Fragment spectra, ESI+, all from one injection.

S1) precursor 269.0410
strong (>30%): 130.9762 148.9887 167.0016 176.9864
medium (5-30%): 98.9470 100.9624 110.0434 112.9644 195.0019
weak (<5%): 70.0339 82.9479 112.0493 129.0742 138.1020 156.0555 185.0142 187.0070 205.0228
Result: Likely inorganic or metal-containing ion. tR 1.9 min.

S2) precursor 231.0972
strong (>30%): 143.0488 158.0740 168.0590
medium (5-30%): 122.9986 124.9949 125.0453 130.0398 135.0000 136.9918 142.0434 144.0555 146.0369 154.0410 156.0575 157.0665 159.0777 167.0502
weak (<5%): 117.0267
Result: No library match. No formula scored well. Fragments with one fitting formula: 144.0555 C8H6N3+, 130.0398 C7H4N3+. tR 2.0 min.

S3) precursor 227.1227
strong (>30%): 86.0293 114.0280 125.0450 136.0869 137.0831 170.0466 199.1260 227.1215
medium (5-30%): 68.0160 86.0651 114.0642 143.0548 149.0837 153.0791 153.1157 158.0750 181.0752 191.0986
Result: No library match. No formula scored well. tR 2.1 min.

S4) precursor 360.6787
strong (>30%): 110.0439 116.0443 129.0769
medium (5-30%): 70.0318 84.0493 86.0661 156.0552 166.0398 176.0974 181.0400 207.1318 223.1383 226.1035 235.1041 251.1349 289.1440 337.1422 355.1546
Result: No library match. No formula scored well. Fragments with one fitting formula: 156.0552 C9H6N3+. tR 2.1 min.

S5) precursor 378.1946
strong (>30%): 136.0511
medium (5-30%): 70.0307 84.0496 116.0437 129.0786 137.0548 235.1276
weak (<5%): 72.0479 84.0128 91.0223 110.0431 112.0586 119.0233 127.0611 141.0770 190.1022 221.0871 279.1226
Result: Probably not a sample metabolite as such: magnesium adduct ion, MgC11H31N4O7Na+. tR 2.2 min.

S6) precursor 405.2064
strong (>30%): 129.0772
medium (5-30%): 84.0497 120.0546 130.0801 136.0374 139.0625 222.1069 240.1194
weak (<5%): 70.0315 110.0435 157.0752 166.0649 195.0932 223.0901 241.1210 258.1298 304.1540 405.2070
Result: Probably not a sample metabolite as such: magnesium adduct ion, MgC14H34N2O8Na+. tR 2.4 min.

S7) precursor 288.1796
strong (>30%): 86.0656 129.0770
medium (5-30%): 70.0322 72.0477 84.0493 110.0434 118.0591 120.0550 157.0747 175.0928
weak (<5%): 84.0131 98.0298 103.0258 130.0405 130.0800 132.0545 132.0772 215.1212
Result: Probably not a sample metabolite as such: magnesium adduct ion, MgC13H28O5+. tR 2.5 min.

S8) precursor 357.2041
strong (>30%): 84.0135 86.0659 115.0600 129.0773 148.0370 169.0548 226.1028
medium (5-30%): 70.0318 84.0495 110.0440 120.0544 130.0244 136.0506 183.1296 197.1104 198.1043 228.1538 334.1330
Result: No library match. No formula scored well. tR 2.5 min.

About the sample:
Organism: Staphylococcus sp.
Acquired on: impact HD
Material: culture extract of skin isolate
Setting: human skin isolate
Medium: TSB
Extract: SPE HLB, 100% MeOH elution
Dataset: Human Skin Microbiome Isolates
MassIVE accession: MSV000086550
